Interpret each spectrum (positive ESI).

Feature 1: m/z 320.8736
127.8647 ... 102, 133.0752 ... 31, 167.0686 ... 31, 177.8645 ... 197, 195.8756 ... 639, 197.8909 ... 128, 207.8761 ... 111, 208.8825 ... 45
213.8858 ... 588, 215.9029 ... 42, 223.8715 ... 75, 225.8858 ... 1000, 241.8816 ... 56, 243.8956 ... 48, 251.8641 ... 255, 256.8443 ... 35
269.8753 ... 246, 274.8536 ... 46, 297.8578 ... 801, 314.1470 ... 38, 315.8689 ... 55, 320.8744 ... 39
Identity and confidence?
Reads as inorganic or metal-containing ion. Retention 76 s.

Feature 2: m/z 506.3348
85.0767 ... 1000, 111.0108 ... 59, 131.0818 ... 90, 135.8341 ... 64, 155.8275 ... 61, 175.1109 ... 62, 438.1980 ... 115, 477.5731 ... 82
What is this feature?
Low-mass fragments fit 131.0818 C5H11N2O2+, 85.0767 C4H9N2+. Retention 49 s.

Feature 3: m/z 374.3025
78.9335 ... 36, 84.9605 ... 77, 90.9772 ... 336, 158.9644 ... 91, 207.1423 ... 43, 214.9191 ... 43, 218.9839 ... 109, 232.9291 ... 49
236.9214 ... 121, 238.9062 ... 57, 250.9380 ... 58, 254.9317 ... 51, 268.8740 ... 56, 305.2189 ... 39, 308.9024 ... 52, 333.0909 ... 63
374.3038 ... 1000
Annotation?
Best ion formula, uncertain: C22H41NNaO2+. Another ion of the same compound would help confirm this. Retention 64 s.

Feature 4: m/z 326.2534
99.0810 ... 30, 101.0965 ... 37, 115.0757 ... 61 (C6H11O2+), 117.0913 ... 1000 (C6H13O2+), 175.1330 ... 288 (C9H19O3+ loss of C6H17NO3), 193.1438 ... 85 (C9H21O4+ loss of C6H15NO2), 233.1756 ... 48 (C12H25O4+ loss of C3H11NO2), 251.1846 ... 30
309.2271 ... 374
Identity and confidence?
[M+NH4]+ of C15H32O6; a weak lead is PPG (5), CC(O)COC(C)COC(C)COC(C)COC(C)CO or something close to it. Class: Organooxygen compounds. Retention 47 s.
Ranked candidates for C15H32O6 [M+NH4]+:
  0.33 PPG (5), CC(O)COC(C)COC(C)COC(C)COC(C)CO
  0.22 OCCCOCCCOCCCOCCCOCCCO
  0.06 CC(O)COCC(C)OCC(C)OCC(C)OCC(C)O (in silico)
  0.04 CC(O)COC(C)COCC(C)OCC(C)OCC(C)O
  0.03 CC(O)COCC(C)OC(C)COCC(C)OC(C)CO
  0.32 something else

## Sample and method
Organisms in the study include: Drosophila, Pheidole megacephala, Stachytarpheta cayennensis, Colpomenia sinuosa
Acquired on: Q Exactive
Extract: methanol-water (7:3)
Latitude and longitude as deposited: 21.64 N, 158.06 W
Method: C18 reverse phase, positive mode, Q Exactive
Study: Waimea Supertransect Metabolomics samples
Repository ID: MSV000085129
